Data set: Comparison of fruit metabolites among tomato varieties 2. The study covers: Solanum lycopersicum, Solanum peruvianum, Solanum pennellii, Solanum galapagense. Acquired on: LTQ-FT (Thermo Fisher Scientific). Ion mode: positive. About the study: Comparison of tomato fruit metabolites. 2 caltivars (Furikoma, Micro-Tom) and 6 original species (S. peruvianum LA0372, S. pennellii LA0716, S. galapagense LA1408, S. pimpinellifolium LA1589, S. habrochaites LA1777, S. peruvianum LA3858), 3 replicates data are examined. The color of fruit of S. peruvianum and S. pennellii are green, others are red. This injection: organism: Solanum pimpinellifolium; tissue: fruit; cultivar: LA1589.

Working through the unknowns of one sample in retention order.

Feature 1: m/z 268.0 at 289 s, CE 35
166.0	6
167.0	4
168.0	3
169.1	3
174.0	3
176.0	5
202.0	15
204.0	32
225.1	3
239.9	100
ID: Reads as inorganic or metal-containing ion. This scan alone may not settle the call. Confidence 0.78.

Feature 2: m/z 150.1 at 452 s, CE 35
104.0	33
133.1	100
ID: Tentative composition C5H12NO2S+. This scan alone may not settle the call.

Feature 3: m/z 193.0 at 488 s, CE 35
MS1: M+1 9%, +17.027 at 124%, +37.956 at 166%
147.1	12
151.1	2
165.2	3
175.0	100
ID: Tentative composition C6H9O7+. This scan alone may not settle the call.

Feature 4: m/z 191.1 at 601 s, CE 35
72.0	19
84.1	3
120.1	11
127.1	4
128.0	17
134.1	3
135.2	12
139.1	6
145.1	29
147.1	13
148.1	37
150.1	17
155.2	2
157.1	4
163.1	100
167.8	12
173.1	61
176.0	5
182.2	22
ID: Tentative composition C7H15N2O2S+. This ion alone may not settle the call.

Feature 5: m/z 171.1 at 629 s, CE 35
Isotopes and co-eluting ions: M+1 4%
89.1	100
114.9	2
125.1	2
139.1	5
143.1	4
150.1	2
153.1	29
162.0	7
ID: Tentative composition C7H11N2O3+. This scan alone may not settle the call.

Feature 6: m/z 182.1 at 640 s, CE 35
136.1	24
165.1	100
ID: Composition C9H12NO3+; not identified further. This scan alone may not settle the call.

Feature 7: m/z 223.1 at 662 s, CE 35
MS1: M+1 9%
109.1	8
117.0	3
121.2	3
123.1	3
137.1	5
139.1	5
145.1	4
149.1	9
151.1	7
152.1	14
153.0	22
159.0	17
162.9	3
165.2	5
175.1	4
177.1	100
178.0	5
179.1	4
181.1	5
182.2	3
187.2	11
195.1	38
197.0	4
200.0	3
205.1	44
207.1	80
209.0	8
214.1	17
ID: Tentative composition C11H15N2O3+. This ion alone may not settle the call.

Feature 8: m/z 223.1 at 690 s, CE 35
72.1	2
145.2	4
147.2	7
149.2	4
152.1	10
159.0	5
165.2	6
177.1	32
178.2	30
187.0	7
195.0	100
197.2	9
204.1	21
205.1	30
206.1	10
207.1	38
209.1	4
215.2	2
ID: Tentative composition C11H15N2O3+. This ion alone may not settle the call.

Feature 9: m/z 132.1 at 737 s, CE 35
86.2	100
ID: Tentative composition C6H14NO2+. This scan alone may not settle the call.

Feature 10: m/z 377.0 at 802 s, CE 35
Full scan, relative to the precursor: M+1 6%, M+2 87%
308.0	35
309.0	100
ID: Reads as inorganic or metal-containing ion. This scan alone may not settle the call. Confidence 0.78.

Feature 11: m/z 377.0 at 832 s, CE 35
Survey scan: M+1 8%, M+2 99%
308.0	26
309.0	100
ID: Reads as inorganic or metal-containing ion. This scan alone may not settle the call. Confidence 0.78.

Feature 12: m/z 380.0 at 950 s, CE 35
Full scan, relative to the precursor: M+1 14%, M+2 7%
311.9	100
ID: Reads as inorganic or metal-containing ion. This scan alone may not settle the call. Confidence 0.78.

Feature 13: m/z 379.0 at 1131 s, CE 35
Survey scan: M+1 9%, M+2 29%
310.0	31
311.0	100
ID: Reads as inorganic or metal-containing ion. This scan alone may not settle the call. Confidence 0.78.

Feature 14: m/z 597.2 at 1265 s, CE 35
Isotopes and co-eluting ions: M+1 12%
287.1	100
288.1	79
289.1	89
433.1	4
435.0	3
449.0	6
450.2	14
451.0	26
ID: Tentative composition C27H31O15+. What was isolated is the M+2 isotope of that ion. Confidence 0.60.

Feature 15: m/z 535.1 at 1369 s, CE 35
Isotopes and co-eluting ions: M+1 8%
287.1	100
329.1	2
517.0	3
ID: Tentative composition C24H23O14+. This scan alone may not settle the call.

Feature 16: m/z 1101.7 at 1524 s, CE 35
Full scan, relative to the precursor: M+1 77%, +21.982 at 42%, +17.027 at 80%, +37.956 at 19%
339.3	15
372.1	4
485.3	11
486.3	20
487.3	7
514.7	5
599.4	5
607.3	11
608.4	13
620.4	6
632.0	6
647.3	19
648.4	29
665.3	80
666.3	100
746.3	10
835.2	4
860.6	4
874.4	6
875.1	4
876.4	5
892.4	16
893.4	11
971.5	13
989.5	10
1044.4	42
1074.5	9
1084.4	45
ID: Tentatively Aureobasidin A, CCC(C)C1NC(=O)C2CCCN2C(=O)C(Cc2ccccc2)N(C)C(=O)C(Cc2ccccc2)NC(=O)C(C(C)C)N(C)C(=O)C(C(C)CC)OC(=O)C(C(C)(C)O)N(C)C(=O)C(CC(C)C)NC(=O)C(C(C)C)N(C)C1=O or a related isomer (C60H92N8O11, [M+H]+). Confidence 0.56.

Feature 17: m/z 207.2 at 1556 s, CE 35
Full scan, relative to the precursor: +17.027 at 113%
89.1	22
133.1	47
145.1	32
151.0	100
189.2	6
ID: Tentative composition C10H23O4+. This scan alone may not settle the call.

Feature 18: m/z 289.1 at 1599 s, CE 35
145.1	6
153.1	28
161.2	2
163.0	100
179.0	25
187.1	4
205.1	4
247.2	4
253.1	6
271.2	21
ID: Composition C15H13O6+; not identified further. This scan alone may not settle the call.

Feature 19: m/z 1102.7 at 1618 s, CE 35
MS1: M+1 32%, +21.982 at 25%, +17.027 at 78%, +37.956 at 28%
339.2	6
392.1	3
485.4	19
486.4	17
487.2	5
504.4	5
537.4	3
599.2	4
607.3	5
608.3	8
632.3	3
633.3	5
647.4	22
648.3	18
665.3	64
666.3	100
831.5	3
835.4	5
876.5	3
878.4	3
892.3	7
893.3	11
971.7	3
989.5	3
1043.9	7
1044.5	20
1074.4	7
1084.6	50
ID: Tentatively Aureobasidin A, CCC(C)C1NC(=O)C2CCCN2C(=O)C(Cc2ccccc2)N(C)C(=O)C(Cc2ccccc2)NC(=O)C(C(C)C)N(C)C(=O)C(C(C)CC)OC(=O)C(C(C)(C)O)N(C)C(=O)C(CC(C)C)NC(=O)C(C(C)C)N(C)C1=O or a related isomer (C60H92N8O11, [M+H]+). What was isolated is the M+1 isotope of that ion. Confidence 0.52.
